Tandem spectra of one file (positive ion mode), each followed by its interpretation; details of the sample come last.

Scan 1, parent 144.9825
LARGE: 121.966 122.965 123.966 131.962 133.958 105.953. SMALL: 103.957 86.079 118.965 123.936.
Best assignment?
Reads as inorganic or metal-containing ion. (p = 0.80). tR 12.5 min.

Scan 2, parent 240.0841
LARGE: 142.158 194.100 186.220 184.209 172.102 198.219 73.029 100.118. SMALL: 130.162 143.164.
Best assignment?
By mass alone: 73.029 C3H5O2+. Formula: undetermined. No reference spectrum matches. tR 14.0 min.

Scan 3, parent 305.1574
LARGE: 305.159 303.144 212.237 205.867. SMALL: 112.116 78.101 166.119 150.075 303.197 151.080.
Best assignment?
Formula: undetermined. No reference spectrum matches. tR 14.0 min.

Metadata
Source: Homo sapiens
Acquired on: maXis
Method: RPLC positive mode, maXis impact HD
Material: breast milk
Title: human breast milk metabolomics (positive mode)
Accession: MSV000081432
